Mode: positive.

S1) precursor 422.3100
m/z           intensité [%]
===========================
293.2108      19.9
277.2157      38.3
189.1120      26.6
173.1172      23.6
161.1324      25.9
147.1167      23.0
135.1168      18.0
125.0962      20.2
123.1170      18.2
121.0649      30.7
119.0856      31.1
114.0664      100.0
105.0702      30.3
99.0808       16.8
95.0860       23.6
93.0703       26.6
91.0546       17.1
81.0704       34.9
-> Tentative composition C21H44NO7+. A better scan would help confirm this. Confidence 0.67. Elutes at 221 s.
Annotated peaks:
- 293.2108 C18H29O3+
- 277.2157 C18H29O2+
- 189.1120 C9H17O4+
- 173.1172 C9H17O3+
- 161.1324 C12H17+
- 147.1167 C11H15+
- 135.1168 C10H15+
- 125.0962 C8H13O+
- 123.1170 C9H15+
- 121.0649 C8H9O+
- 119.0856 C9H11+
- 105.0702 C8H9+
- 99.0808 C6H11O+
- 95.0860 C7H11+
- 93.0703 C7H9+
- 91.0546 C7H7+
- 81.0704 C6H9+

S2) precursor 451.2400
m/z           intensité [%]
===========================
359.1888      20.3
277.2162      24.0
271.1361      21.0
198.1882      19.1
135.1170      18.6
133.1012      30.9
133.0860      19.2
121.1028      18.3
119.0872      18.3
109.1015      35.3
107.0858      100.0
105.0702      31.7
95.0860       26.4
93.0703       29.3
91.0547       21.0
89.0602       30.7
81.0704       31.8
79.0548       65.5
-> Low-mass fragments fit 135.1170 C10H15+, 109.1015 C8H13+, 107.0858 C8H11+, 105.0702 C8H9+, 95.0860 C7H11+, 93.0703 C7H9+, 91.0547 C7H7+, 89.0602 C4H9O2+, 81.0704 C6H9+, 79.0548 C6H7+. Possible markers: 91.0547 (benzyl or tropylium), 89.0602 (polyethylene glycol unit). Formula: undetermined. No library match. Elutes at 221 s.

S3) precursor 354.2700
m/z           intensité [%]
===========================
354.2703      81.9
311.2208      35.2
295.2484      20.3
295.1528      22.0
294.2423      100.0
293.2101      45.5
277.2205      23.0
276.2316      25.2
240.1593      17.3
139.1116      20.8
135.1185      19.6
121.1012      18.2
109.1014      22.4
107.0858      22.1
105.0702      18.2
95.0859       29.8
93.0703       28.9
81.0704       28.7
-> Low-mass fragments fit 121.1012 C9H13+, 109.1014 C8H13+, 107.0858 C8H11+, 105.0702 C8H9+, 95.0859 C7H11+, 93.0703 C7H9+, 81.0704 C6H9+. Formula: undetermined. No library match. Elutes at 223 s.

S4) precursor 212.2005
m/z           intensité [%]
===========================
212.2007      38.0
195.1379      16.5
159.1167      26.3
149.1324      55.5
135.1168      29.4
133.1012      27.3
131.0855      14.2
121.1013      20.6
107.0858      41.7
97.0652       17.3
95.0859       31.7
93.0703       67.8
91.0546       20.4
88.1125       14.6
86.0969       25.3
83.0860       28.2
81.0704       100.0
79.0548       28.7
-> Likely formula C13H25NO ([M+H]+, ion C13H26NO+). Confidence 0.82. Elutes at 225 s.
Annotated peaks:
- 212.2007 precursor
- 149.1324 C11H17+ (C2H9NO lost)
- 135.1168 C10H15+ (C3H11NO lost)
- 107.0858 C8H11+
- 97.0652 C6H9O+
- 95.0859 C7H11+
- 93.0703 C7H9+
- 91.0546 C7H7+
- 88.1125 C5H14N+
- 86.0969 C5H12N+
- 83.0860 C6H11+
- 81.0704 C6H9+
- 79.0548 C6H7+

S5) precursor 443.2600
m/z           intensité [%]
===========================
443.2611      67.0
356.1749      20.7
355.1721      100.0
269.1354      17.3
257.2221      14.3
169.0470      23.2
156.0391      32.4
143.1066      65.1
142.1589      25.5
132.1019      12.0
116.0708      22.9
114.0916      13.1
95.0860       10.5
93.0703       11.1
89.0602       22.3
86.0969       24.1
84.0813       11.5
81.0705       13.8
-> Low-mass fragments fit 142.1589 C9H20N+, 116.0708 C5H10NO2+, 95.0860 C7H11+, 93.0703 C7H9+, 89.0602 C4H9O2+, 86.0969 C5H12N+, 84.0813 C5H10N+, 81.0705 C6H9+. Possible markers: 89.0602 (polyethylene glycol unit), 86.0969 (leucine or isoleucine immonium). Formula: undetermined. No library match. Elutes at 226 s.

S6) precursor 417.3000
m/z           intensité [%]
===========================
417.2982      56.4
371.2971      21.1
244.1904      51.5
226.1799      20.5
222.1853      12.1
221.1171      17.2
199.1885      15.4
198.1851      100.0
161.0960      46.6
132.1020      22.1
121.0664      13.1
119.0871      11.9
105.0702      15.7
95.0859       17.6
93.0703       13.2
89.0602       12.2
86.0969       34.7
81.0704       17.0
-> Losses from the precursor: CH2O2 to 371.2971. Low-mass fragments fit 105.0702 C8H9+, 95.0859 C7H11+, 93.0703 C7H9+, 89.0602 C4H9O2+, 86.0969 C5H12N+, 81.0704 C6H9+. Possible markers: 86.0969 (leucine or isoleucine immonium). Formula: undetermined. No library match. Elutes at 227 s.

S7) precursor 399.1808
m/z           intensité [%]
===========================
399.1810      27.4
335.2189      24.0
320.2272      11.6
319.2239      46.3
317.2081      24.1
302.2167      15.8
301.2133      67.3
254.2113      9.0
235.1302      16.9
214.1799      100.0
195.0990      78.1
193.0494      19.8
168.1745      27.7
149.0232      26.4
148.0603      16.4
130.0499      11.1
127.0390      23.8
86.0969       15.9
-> Losses from the precursor: SO3 to 319.2239. Low-mass fragments fit 168.1745 C11H22N+, 130.0499 C5H8NO3+, 86.0969 C5H12N+. Possible markers: 86.0969 (leucine or isoleucine immonium). Formula: undetermined. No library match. Elutes at 229 s.

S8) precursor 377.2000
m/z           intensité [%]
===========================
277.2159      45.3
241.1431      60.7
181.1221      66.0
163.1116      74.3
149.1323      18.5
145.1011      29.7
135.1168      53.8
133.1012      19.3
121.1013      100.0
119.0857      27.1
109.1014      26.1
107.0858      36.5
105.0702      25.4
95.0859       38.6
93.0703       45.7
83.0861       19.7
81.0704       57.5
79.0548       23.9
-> Tentative composition C18H33O6S+. Another ion of the same compound would help confirm this. Confidence 0.51. Elutes at 230 s.
Annotated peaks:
- 277.2159 C18H29O2+ (H4O4S lost)
- 241.1431 C13H21O4+
- 181.1221 C11H17O2+
- 163.1116 C11H15O+
- 149.1323 C11H17+
- 145.1011 C11H13+
- 135.1168 C10H15+
- 121.1013 C9H13+
- 119.0857 C9H11+
- 109.1014 C8H13+
- 107.0858 C8H11+
- 105.0702 C8H9+
- 95.0859 C7H11+
- 93.0703 C7H9+
- 83.0861 C6H11+
- 81.0704 C6H9+
- 79.0548 C6H7+

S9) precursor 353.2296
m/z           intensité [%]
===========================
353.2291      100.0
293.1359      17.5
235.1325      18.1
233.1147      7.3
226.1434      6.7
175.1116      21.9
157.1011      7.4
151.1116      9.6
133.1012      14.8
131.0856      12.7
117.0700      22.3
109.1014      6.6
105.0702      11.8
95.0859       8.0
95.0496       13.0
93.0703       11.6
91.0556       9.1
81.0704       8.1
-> Low-mass fragments fit 157.1011 C12H13+, 131.0856 C10H11+, 117.0700 C9H9+, 109.1014 C8H13+, 105.0702 C8H9+, 95.0859 C7H11+, 95.0496 C6H7O+, 93.0703 C7H9+, 81.0704 C6H9+. Formula: undetermined. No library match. Elutes at 231 s.

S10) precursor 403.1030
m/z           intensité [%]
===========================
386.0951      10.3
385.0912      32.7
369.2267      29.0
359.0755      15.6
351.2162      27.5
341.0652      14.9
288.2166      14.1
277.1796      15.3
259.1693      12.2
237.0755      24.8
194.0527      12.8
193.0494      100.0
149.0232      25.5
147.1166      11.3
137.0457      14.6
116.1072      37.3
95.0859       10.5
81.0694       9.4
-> Tentative composition C20H19O9+. Confidence 0.56. Elutes at 232 s.
Ranked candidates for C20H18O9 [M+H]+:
- O=C(O)c1ccc(C(=O)OCCOC(=O)c2ccc(C(=O)OCCO)cc2)cc1 0.30
- O=C(O)c1ccccc1C(=O)OCCOCCOC(=O)c1ccccc1C(=O)O 0.14
- something else 0.56
Annotated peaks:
- 385.0912 C20H17O8+ (H2O lost)
- 359.0755 C18H15O8+ (C2H4O lost)
- 341.0652 C18H13O7+ (C2H6O2 lost)
- 237.0755 C12H13O5+
- 193.0494 C10H9O4+
- 149.0232 C8H5O3+
- 95.0859 C7H11+
- 81.0694 C6H9+

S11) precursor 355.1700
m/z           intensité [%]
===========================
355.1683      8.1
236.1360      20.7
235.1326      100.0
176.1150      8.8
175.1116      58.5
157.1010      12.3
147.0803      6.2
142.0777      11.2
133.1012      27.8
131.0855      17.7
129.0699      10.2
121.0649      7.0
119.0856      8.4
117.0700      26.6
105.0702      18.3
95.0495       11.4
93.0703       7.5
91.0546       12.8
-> Low-mass fragments fit 157.1010 C12H13+, 131.0855 C10H11+, 129.0699 C10H9+, 119.0856 C9H11+, 117.0700 C9H9+, 105.0702 C8H9+, 95.0495 C6H7O+, 93.0703 C7H9+, 91.0546 C7H7+. Formula: undetermined. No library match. Elutes at 233 s.

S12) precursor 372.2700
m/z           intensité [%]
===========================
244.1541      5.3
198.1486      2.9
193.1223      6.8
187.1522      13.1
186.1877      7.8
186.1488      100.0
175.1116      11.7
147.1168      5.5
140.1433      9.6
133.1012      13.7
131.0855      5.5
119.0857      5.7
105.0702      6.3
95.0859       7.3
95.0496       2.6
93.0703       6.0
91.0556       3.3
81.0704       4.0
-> Low-mass fragments fit 147.1168 C11H15+, 140.1433 C9H18N+, 131.0855 C10H11+, 119.0857 C9H11+, 105.0702 C8H9+, 95.0859 C7H11+, 93.0703 C7H9+. Formula: undetermined. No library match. Elutes at 237 s.

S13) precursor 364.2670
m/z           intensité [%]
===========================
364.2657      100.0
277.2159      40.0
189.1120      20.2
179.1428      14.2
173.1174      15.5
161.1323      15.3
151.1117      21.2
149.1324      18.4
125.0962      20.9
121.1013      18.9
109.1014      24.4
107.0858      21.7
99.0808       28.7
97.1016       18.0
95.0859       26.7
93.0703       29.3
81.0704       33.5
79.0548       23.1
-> Formula candidates: C18H38NO6+ (100% of fragment height). Under C18H38NO6+: main product ions: 189.1120 C9H17O4+, 179.1428 C12H19O+, 173.1174 C9H17O3+, 161.1323 C12H17+, 151.1117 C10H15O+, 149.1324 C11H17+, 125.0962 C8H13O+, 121.1013 C9H13+, 109.1014 C8H13+, 107.0858 C8H11+, 99.0808 C6H11O+, 97.1016 C7H13+, 95.0859 C7H11+, 93.0703 C7H9+, 81.0704 C6H9+, 79.0548 C6H7+. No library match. Elutes at 238 s.

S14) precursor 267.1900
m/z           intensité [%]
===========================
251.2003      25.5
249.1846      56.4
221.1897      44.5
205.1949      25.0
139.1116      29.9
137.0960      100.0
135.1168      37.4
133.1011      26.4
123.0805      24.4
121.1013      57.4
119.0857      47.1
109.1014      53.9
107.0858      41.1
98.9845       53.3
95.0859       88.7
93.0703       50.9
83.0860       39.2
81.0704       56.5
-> Low-mass fragments fit 135.1168 C10H15+, 121.1013 C9H13+, 119.0857 C9H11+, 109.1014 C8H13+, 107.0858 C8H11+, 95.0859 C7H11+, 93.0703 C7H9+, 83.0860 C6H11+, 81.0704 C6H9+. Formula: undetermined. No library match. Elutes at 239 s.

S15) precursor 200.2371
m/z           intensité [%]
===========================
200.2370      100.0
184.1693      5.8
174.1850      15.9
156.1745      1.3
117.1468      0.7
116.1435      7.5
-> Tentative composition C13H30N+. Elutes at 241 s.

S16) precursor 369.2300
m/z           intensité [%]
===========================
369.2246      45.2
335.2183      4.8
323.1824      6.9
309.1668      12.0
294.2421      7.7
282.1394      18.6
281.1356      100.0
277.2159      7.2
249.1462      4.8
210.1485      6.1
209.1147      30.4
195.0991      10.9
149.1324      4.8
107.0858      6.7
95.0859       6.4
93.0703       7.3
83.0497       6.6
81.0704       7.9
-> Low-mass fragments fit 107.0858 C8H11+, 95.0859 C7H11+, 93.0703 C7H9+, 83.0497 C5H7O+, 81.0704 C6H9+. Formula: undetermined. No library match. Elutes at 241 s.

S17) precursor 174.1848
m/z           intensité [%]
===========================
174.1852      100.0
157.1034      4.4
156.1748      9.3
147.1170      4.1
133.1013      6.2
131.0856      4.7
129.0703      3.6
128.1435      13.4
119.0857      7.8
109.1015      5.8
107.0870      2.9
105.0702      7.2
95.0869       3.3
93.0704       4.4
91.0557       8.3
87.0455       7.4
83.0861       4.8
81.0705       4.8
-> Composition C10H24NO+; not identified further. Possibly formed in the source. Elutes at 243 s.

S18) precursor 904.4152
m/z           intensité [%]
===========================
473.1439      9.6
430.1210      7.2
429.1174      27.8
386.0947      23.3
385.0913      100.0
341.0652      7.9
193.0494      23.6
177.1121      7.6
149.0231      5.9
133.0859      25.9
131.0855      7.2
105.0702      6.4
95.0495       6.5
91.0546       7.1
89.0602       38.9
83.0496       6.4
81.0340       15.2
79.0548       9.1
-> Tentative composition C42H66NO20+. Confidence 0.68. Elutes at 247 s.
Annotated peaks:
- 473.1439 C24H25O10+
- 429.1174 C22H21O9+
- 385.0913 C20H17O8+
- 341.0652 C18H13O7+
- 193.0494 C10H9O4+
- 177.1121 C8H17O4+
- 149.0231 C8H5O3+
- 131.0855 C10H11+
- 105.0702 C8H9+
- 95.0495 C6H7O+
- 91.0546 C7H7+
- 89.0602 C4H9O2+
- 83.0496 C5H7O+
- 81.0340 C5H5O+
- 79.0548 C6H7+

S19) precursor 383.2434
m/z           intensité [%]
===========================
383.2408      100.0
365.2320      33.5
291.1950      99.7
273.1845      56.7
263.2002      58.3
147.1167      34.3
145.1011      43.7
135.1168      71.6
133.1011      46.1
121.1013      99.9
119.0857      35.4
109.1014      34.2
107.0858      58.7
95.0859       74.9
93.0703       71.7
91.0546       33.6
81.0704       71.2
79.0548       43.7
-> A weak lead: MG 18:3;O3, C21H36O7, [M+H-H2O]+. Confidence 0.51. Elutes at 247 s.
Annotated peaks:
- 383.2408 precursor
- 365.2320 C21H33O5+ (H2O lost)
- 291.1950 C18H27O3+ (C3H8O3 lost)
- 273.1845 C18H25O2+
- 263.2002 C17H27O2+
- 147.1167 C11H15+
- 145.1011 C11H13+
- 135.1168 C10H15+
- 121.1013 C9H13+
- 119.0857 C9H11+
- 109.1014 C8H13+
- 107.0858 C8H11+
- 95.0859 C7H11+
- 93.0703 C7H9+
- 91.0546 C7H7+
- 81.0704 C6H9+
- 79.0548 C6H7+

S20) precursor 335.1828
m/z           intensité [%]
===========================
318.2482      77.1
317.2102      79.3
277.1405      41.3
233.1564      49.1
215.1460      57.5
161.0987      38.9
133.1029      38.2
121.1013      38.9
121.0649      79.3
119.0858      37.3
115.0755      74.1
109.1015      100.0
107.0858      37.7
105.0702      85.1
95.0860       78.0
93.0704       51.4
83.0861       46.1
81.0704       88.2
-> Low-mass fragments fit 121.1013 C9H13+, 119.0858 C9H11+, 109.1015 C8H13+, 107.0858 C8H11+, 105.0702 C8H9+, 95.0860 C7H11+, 93.0704 C7H9+, 83.0861 C6H11+, 81.0704 C6H9+. Formula: undetermined. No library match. Elutes at 249 s.

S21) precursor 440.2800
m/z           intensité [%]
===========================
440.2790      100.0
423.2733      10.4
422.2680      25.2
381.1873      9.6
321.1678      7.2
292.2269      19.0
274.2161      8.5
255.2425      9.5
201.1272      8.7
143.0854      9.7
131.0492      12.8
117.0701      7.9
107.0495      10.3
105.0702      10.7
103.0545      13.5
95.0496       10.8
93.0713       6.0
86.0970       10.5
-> Tentative composition C27H38NO4+. Confidence 0.55. Elutes at 249 s.
Annotated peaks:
- 440.2790 precursor
- 422.2680 C27H36NO3+ (H2O lost)
- 292.2269 C18H30NO2+
- 274.2161 C18H28NO+
- 201.1272 C14H17O+
- 143.0854 C11H11+
- 131.0492 C9H7O+
- 117.0701 C9H9+
- 107.0495 C7H7O+
- 105.0702 C8H9+
- 103.0545 C8H7+
- 95.0496 C6H7O+
- 86.0970 C5H12N+

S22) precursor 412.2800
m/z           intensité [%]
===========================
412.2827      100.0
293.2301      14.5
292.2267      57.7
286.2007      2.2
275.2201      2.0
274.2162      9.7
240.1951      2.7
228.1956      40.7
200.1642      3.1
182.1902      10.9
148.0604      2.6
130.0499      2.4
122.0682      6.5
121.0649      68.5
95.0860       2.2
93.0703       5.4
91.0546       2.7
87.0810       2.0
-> Formula candidates: C21H38N3O5+ (100% of fragment height). The first would be C21H37N3O5 as [M+H]+. Under C21H38N3O5+: peaks explained: 292.2267 C18H30NO2+, 274.2162 C18H28NO+, 228.1956 C13H26NO2+, 200.1642 C11H22NO2+, 182.1902 C12H24N+, 121.0649 C8H9O+, 93.0703 C7H9+. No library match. Elutes at 250 s.

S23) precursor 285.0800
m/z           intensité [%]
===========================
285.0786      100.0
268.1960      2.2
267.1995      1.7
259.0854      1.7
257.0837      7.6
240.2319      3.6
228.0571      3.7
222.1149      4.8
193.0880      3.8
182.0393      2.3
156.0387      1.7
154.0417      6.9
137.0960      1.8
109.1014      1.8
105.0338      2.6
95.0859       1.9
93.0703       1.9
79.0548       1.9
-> Likely formula C16H13ClN2O ([M+H]+, ion C16H14ClN2O+). Confidence 0.75. Elutes at 251 s.
Annotated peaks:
- 285.0786 precursor
- 257.0837 C15H14ClN2+ (CO lost)
- 228.0571 C14H11ClN+ (C2H3NO lost)
- 222.1149 C15H14N2+•
- 193.0880 C14H11N+•
- 154.0417 C8H9ClN+
- 105.0338 C7H5O+
- 93.0703 C7H9+
- 79.0548 C6H7+

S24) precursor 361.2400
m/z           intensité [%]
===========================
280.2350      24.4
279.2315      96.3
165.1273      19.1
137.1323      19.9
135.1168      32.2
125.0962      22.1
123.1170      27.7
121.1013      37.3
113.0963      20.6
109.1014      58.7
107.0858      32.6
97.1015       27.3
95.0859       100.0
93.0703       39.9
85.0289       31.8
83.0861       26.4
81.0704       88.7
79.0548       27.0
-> Tentative composition C22H33O4+. Confidence 0.77. Elutes at 255 s.
Annotated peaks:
- 279.2315 C18H31O2+ (C4H2O2 lost)
- 165.1273 C11H17O+
- 137.1323 C10H17+
- 135.1168 C10H15+
- 125.0962 C8H13O+
- 123.1170 C9H15+
- 121.1013 C9H13+
- 113.0963 C7H13O+
- 109.1014 C8H13+
- 107.0858 C8H11+
- 97.1015 C7H13+
- 95.0859 C7H11+
- 93.0703 C7H9+
- 85.0289 C4H5O2+
- 83.0861 C6H11+
- 81.0704 C6H9+
- 79.0548 C6H7+

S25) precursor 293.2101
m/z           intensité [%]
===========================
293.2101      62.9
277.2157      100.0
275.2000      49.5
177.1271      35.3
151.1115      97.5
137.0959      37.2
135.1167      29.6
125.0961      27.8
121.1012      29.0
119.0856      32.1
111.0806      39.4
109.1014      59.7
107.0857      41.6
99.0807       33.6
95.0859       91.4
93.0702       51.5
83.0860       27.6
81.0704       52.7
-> Composition C18H29O3+; not identified further. Class: Fatty Acyls. Confidence 1.00. Elutes at 257 s.
Annotated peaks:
- 293.2101 precursor
- 275.2000 C18H27O2+ (H2O lost)
- 177.1271 C12H17O+
- 151.1115 C10H15O+
- 137.0959 C9H13O+
- 135.1167 C10H15+
- 125.0961 C8H13O+
- 121.1012 C9H13+
- 119.0856 C9H11+
- 111.0806 C7H11O+
- 109.1014 C8H13+
- 107.0857 C8H11+
- 99.0807 C6H11O+
- 95.0859 C7H11+
- 93.0702 C7H9+
- 83.0860 C6H11+
- 81.0704 C6H9+

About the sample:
Organism: Homo sapiens
MS platform: Q Exactive
Preparation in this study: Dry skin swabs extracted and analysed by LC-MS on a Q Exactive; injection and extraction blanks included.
Material: skin swab, left hip (dry swab)
Clinical group: post rupture
Time: 16 days since placement
Title: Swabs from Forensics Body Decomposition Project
Keywords: Corpse, Swab, Decomposition
Accession: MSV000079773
